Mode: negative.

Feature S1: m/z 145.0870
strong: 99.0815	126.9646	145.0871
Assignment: Composition C7H13O3-; not identified further.

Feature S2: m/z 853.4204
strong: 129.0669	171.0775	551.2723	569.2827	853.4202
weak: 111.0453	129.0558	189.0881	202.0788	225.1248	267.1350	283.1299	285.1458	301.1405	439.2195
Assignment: Tentative composition C39H61N6O15-.
Assigned peaks: 111.0453 C6H7O2-; 129.0558 C6H9O3-; 129.0669 C5H9N2O2-; 171.0775 C7H11N2O3-; 189.0881 C7H13N2O4-; 225.1248 C11H17N2O3-; 267.1350 C13H19N2O4-; 283.1299 C13H19N2O5-; 285.1458 C13H21N2O5-; 301.1405 C13H21N2O6-; 853.4202 C39H61N6O15- precursor

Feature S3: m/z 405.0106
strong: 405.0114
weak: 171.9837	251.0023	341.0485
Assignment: C18H13O7S2-; most likely C18H14O7S2 as [M-H]-. No structure assigned. A better scan would help confirm this.
Assigned peaks: 171.9837 C6H4O4S-•; 251.0023 C11H7O5S-; 341.0485 C18H13O5S-; 405.0114 C18H13O7S2- precursor
Candidates for C18H14O7S2 [M-H]-, with the chance of each: 2,4-bis[(4-hydroxyphenyl)sulfonyl]phenol, O=S(=O)(c1ccc(O)cc1)c1ccc(O)c(S(=O)(=O)c2ccc(O)cc2)c1 (0.16); O=S(=O)(O)c1ccc(Oc2ccc(S(=O)(=O)c3ccc(O)cc3)cc2)cc1 (in silico) (0.12); O=S(=O)(Oc1ccc(S(=O)(=O)c2ccc(O)cc2)cc1)c1ccc(O)cc1 (0.07); other (0.65)

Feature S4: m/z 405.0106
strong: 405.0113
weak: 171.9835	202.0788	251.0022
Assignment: Tentative composition C18H13O7S2-.
Assigned peaks: 171.9835 C6H4O4S-•; 251.0022 C11H7O5S-; 405.0113 C18H13O7S2- precursor
Candidates for C18H14O7S2 [M-H]-, with the chance of each: O=S(=O)(O)c1ccc(Oc2ccc(S(=O)(=O)c3ccc(O)cc3)cc2)cc1 (in silico) (0.10); O=S(=O)(O)c1ccc(OS(=O)(=O)c2ccc(Oc3ccccc3)cc2)cc1 (in silico) (0.04); other (0.86)

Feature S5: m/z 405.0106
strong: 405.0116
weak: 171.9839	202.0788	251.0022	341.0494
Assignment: C18H13O7S2-; most likely C18H14O7S2 as [M-H]-. No structure assigned.
Assigned peaks: 171.9839 C6H4O4S-•; 251.0022 C11H7O5S-; 341.0494 C18H13O5S-; 405.0116 C18H13O7S2- precursor
Candidates for C18H14O7S2 [M-H]-, with the chance of each: O=S(=O)(O)c1ccc(Oc2ccc(S(=O)(=O)c3ccc(O)cc3)cc2)cc1 (in silico) (0.11); 2,4-bis[(4-hydroxyphenyl)sulfonyl]phenol, O=S(=O)(c1ccc(O)cc1)c1ccc(O)c(S(=O)(=O)c2ccc(O)cc2)c1 (0.11); other (0.78)

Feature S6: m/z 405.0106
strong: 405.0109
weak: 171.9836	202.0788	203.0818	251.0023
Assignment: Tentative composition C18H13O7S2-.
Assigned peaks: 171.9836 C6H4O4S-•; 251.0023 C11H7O5S-; 405.0109 C18H13O7S2- precursor
Candidates for C18H14O7S2 [M-H]-, with the chance of each: O=S(=O)(O)c1ccc(Oc2ccc(S(=O)(=O)c3ccc(O)cc3)cc2)cc1 (in silico) (0.10); O=S(=O)(O)c1ccc(OS(=O)(=O)c2ccc(Oc3ccccc3)cc2)cc1 (in silico) (0.04); other (0.86)

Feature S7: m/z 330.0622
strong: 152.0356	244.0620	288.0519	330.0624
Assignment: C16H12NO7-; most likely C16H13NO7 as [M-H]-. No structure assigned.
Assigned peaks: 152.0356 C7H6NO3-; 244.0620 C13H10NO4-; 288.0519 C14H10NO6-; 330.0624 C16H12NO7- precursor
Candidates for C16H13NO7 [M-H]-, with the chance of each: CC(=O)C1=C(O)C=C2Oc3c(C(N)=O)c(O)cc(O)c3C2(C)C1=O (0.37); CC(=O)C1=C(O)C2(C)C(=CC1=O)Oc1c(C(N)=O)c(O)cc(O)c12 (0.07); CC(=O)Oc1c(C)c2c(N3C(=O)CCC3=O)cc(O)cc2oc1=O (0.06); CC(=O)Oc1c(C)c2c(-n3c(O)ccc3O)cc(O)cc2oc1=O (0.03); other (0.47)

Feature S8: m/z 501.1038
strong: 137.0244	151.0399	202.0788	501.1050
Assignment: Tentative composition C24H21O12-.
Assigned peaks: 137.0244 C7H5O3-; 151.0399 C8H7O3-; 501.1050 C24H21O12- precursor
Candidates for C24H22O12 [M-H]-, with the chance of each: COC(=O)c1ccccc1OC(=O)COCC(=O)Oc1ccccc1C(=O)OC(=O)COCC(C)=O (0.13); other (0.87)

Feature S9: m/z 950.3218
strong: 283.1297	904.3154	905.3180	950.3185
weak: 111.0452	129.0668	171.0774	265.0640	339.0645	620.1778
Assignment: Losses from the precursor: CH2O2 to 904.3154. Fragments with one fitting formula: 171.0774 C7H11N2O3-, 129.0668 C5H9N2O2-, 111.0452 C6H7O2-.

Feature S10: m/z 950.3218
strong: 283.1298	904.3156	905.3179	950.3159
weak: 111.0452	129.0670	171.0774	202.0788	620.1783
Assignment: Losses from the precursor: CH2O2 to 904.3156. Fragments with one fitting formula: 171.0774 C7H11N2O3-, 129.0670 C5H9N2O2-, 111.0452 C6H7O2-.

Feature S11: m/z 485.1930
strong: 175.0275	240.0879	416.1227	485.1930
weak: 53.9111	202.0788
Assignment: Formula candidates: C25H29N2O8- (score 0.53, explains 91%). If right, neutral C25H30N2O8, [M-H]-.

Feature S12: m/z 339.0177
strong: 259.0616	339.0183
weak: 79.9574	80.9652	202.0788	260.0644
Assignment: Tentative composition C14H11O8S-.
Assigned peaks: 259.0616 C14H11O5-; 339.0183 C14H11O8S- precursor

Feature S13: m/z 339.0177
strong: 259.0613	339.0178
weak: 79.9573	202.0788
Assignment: Tentative composition C14H11O8S-.
Assigned peaks: 259.0613 C14H11O5-; 339.0178 C14H11O8S- precursor

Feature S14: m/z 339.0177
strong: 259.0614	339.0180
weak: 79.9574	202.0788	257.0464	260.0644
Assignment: Tentative composition C14H11O8S-.
Assigned peaks: 259.0614 C14H11O5-; 339.0180 C14H11O8S- precursor

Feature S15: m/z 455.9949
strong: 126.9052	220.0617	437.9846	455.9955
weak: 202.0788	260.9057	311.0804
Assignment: Likely inorganic or metal-containing ion.

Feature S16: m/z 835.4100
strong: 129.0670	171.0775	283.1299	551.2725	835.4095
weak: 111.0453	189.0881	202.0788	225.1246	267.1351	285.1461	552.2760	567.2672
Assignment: Fragments with one fitting formula: 171.0775 C7H11N2O3-, 129.0670 C5H9N2O2-, 111.0453 C6H7O2-.

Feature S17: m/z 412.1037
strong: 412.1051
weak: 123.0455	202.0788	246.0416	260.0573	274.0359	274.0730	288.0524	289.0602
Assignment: C21H18NO8-; most likely C21H19NO8 as [M-H]-. No structure assigned.

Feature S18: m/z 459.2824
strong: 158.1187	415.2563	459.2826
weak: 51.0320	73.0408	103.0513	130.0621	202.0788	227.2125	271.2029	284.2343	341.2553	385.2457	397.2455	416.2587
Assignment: Tentative composition C21H39N4O7-.
Assigned peaks: 73.0408 C2H5N2O-; 103.0513 C3H7N2O2-; 158.1187 C8H16NO2-; 271.2029 C14H27N2O3-; 284.2343 C15H30N3O2-; 341.2553 C17H33N4O3-; 385.2457 C18H33N4O5-; 397.2455 C19H33N4O5-; 415.2563 C19H35N4O6-; 459.2826 C21H39N4O7- precursor

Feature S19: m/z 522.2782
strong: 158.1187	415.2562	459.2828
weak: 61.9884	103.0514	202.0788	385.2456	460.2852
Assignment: Fragments with one fitting formula: 158.1187 C8H16NO2-.

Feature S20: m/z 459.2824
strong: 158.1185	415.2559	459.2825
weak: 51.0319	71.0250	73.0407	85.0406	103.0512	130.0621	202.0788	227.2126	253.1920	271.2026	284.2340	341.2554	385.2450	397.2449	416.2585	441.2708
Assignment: Tentative composition C21H39N4O7-.
Assigned peaks: 73.0407 C2H5N2O-; 103.0512 C3H7N2O2-; 158.1185 C8H16NO2-; 227.2126 C13H27N2O-; 271.2026 C14H27N2O3-; 284.2340 C15H30N3O2-; 341.2554 C17H33N4O3-; 385.2450 C18H33N4O5-; 397.2449 C19H33N4O5-; 415.2559 C19H35N4O6-; 459.2825 C21H39N4O7- precursor

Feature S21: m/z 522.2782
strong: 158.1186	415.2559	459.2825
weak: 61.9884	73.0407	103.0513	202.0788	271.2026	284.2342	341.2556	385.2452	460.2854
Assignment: Fragments with one fitting formula: 158.1186 C8H16NO2-.

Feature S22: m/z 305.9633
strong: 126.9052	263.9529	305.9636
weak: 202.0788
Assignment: Likely inorganic or metal-containing ion.
